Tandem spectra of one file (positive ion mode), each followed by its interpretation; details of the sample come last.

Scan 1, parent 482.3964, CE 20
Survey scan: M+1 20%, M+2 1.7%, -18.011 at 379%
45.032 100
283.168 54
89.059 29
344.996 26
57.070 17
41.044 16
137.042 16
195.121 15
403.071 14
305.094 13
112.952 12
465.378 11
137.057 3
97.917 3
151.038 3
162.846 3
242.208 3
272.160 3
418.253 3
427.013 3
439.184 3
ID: Low-mass fragments fit 89.059 C4H9O2+, 57.070 C4H9+, 45.032 C2H5O+. Retention time: 17.6 min.

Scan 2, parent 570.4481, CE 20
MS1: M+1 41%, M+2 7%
371.221 100
45.032 92 C2H5O+
570.447 36
133.086 32 C6H13O3+
368.878 29
327.198 29 C14H31O8+
89.059 26 C4H9O2+
71.085 24 C5H11+
136.048 20
506.200 14
353.209 13
105.946 6
121.098 6
132.915 6
203.991 6
249.269 6
312.279 6
368.018 6
378.357 6
519.956 6
532.089 6
542.765 6
ID: Best ion formula, uncertain: C29H64NO9+. The call may need more than this one scan. Retention time: 17.6 min.
Candidates for C29H60O9 [M+NH4]+, with the chance of each: CCCCCCCCCCCCCOCCOCCOCCOCCOCCOCCOCCOCCO: 0.12; other: 0.88

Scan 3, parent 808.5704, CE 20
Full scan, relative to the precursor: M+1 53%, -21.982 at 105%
184.070 100
808.568 81
146.979 53
806.555 30
625.506 20
780.540 16 C42H80NNaO8P+ (loss of C2H4)
782.553 14
749.496 13
86.095 10 C5H12N+
626.572 10
781.542 9
623.489 9
627.518 9
603.528 8
604.531 8
750.569 7
652.591 7
605.540 7
465.233 6 C23H39NaO6P+
783.557 6
109.099 6
626.513 6
721.464 5
575.493 5
602.512 5
599.493 4
776.583 4
747.480 4
625.558 4
124.998 4
627.580 3
57.069 3
624.559 3
653.593 3
597.476 3
600.492 3
ID: Best ion formula, uncertain: C44H84NNaO8P+. This ion alone may not settle the call. Retention time: 17.6 min.

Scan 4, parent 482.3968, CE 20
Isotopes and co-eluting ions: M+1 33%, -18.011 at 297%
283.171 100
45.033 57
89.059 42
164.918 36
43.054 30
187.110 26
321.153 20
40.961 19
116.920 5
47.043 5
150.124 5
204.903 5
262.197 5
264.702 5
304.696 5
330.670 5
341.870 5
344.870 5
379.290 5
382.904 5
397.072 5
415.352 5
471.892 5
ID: Low-mass fragments fit 89.059 C4H9O2+, 45.033 C2H5O+, 43.054 C3H7+. Retention time: 17.6 min.

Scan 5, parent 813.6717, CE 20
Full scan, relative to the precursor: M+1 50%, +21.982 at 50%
184.070 100 C5H15NO4P+
813.672 16 precursor
811.589 9
185.074 8
124.998 7
146.979 6
780.537 4
811.657 4
186.076 3
782.552 2
597.480 2
ID: Probably SM 42:2;O2, C47H93N2O6P, as [M+H]+. Retention time: 17.6 min.

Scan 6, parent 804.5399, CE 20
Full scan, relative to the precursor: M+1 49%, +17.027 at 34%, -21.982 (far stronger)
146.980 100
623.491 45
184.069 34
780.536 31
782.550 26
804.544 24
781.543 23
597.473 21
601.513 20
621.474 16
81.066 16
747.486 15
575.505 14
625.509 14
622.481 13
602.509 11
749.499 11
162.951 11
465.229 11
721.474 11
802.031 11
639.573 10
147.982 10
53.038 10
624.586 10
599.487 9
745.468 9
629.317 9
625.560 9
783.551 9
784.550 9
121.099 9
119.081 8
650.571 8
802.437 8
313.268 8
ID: Best ion formula, uncertain: C46H79NO8P+. This scan alone may not settle the call. Retention time: 17.6 min.

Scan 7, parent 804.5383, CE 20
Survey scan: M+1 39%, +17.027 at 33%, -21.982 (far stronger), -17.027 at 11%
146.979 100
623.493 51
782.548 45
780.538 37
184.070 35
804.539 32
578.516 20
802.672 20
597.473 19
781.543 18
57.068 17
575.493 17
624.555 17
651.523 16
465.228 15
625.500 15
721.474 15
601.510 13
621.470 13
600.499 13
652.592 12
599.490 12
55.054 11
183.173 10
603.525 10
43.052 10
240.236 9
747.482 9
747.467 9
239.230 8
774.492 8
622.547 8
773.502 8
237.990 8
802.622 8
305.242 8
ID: Best ion formula, uncertain: C46H79NO8P+. This scan alone may not settle the call. Retention time: 17.6 min.

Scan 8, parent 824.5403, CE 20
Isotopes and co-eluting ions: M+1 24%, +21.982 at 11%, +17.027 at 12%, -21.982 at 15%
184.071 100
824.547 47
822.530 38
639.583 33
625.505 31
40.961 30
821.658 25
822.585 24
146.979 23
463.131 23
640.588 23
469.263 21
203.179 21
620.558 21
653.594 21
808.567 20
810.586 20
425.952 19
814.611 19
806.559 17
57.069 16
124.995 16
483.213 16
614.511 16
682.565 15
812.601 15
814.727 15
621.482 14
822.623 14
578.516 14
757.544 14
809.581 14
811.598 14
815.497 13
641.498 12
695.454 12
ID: Low-mass fragments fit 57.069 C4H9+. Retention time: 17.6 min.

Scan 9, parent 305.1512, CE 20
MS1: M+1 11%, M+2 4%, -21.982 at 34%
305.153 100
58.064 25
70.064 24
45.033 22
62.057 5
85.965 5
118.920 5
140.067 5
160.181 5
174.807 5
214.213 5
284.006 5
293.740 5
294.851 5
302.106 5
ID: Low-mass fragments fit 160.181 C8H22N3+, 70.064 C4H8N+, 58.064 C3H8N+, 45.033 C2H5O+. Retention time: 17.6 min.

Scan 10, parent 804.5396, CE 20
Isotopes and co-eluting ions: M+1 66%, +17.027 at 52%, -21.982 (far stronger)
146.980 100 C2H5NaO4P+
780.540 84
804.536 32
782.549 27
597.478 24
621.470 23
623.492 22
781.542 20
624.492 16
601.515 16
625.508 15
491.249 13 C25H41NaO6P+
184.068 13
149.131 13
577.508 13
185.073 12
625.562 12 C39H78O3P+
671.184 12
86.094 11 C5H12N+
197.072 11
447.280 11
123.113 10
601.490 10
599.487 10
652.589 10
723.476 9
111.115 9 C8H15+
423.269 9
748.559 9
601.541 9
774.575 9
626.510 8
127.002 8 C5H3O4+
722.474 8
802.655 8
303.238 8
ID: A weak lead: PC 36:4, C44H80NO8P, [M+Na]+. This scan alone may not settle the call. Retention time: 17.7 min.

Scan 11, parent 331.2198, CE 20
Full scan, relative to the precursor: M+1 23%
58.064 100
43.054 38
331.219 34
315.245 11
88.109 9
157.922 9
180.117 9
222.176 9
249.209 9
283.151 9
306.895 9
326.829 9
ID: Low-mass fragments fit 58.064 C3H8N+, 43.054 C3H7+. Candidate ion formulas, none certain: C16H31N2O5+ (44% of fragment height). Retention time: 17.7 min.

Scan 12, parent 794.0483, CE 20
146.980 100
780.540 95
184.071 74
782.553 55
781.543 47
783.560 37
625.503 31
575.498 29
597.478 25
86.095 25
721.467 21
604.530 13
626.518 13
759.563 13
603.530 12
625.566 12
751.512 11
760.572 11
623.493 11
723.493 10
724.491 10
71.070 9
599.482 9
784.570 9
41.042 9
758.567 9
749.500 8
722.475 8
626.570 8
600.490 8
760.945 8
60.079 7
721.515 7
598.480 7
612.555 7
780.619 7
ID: Low-mass fragments fit 86.095 C5H12N+, 60.079 C3H10N+. The spectrum may be mixed. Retention time: 17.7 min.

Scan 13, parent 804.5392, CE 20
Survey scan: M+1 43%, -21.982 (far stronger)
146.979 100
184.070 92 C5H15NO4P+
780.540 44
804.536 43
623.498 25
601.508 24
781.544 23
782.554 20
649.507 18
625.511 17
624.503 16 C37H71NO4P+
577.509 15
465.230 13
622.477 13
802.677 13
603.528 13
783.565 13
599.498 10
622.544 10
489.227 10
666.607 10
745.461 9
263.229 9
597.477 8
682.270 8
57.068 8 C4H9+
651.509 8
162.953 8
469.250 7
667.517 7
723.486 7 C41H72O8P+ (loss of C5H7N)
775.507 7
249.179 7
345.266 7
745.502 7
747.482 7
ID: Best ion formula, uncertain: C46H79NO8P+. This scan alone may not settle the call. Retention time: 17.7 min.

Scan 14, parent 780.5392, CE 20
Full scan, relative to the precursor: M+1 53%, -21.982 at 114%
780.538 100
146.980 69 C2H5NaO4P+
597.475 21
721.469 18 C39H71NaO8P+ (loss of C3H9N)
184.070 17
599.491 17
577.512 17
575.497 17
598.479 12
723.480 9
576.500 8
600.498 5
109.100 5 C8H13+
596.529 4
578.512 4
722.476 4
441.229 4
526.320 3 C26H50NNaO6P+
263.235 3
760.576 3
720.524 3 C40H76NNaO6P+ (loss of C2H4O2)
137.130 3
161.132 3
164.993 3
504.342 3
579.511 2
756.537 2
245.236 2
239.235 2
321.267 2
758.552 2
123.116 2
151.146 2
467.248 2
609.970 2
163.013 2
ID: A weak lead: PC 34:2, C42H80NO8P, [M+Na]+. This scan alone may not settle the call. Retention time: 17.7 min.

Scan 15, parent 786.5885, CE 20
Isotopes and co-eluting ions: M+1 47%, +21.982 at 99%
184.071 100 C5H15NO4P+
786.588 27 precursor
784.570 12
124.998 6 C2H6O4P+
185.075 4
146.979 3
86.095 2
ID: Best ion formula, uncertain: C44H85NO8P+. Likely class: Glycerophospholipids. This scan alone may not settle the call. Retention time: 17.7 min.

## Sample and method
Organism: Homo sapiens
Mass spectrometer: Bruker TIMS tof MS
Study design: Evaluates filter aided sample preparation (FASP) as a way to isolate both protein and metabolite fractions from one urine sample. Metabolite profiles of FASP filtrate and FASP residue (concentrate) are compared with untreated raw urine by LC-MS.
Material: urine
Extract: untreated raw urine
Sample metadata: factor: Metabolite peak Area; sample source: Urine
Dataset: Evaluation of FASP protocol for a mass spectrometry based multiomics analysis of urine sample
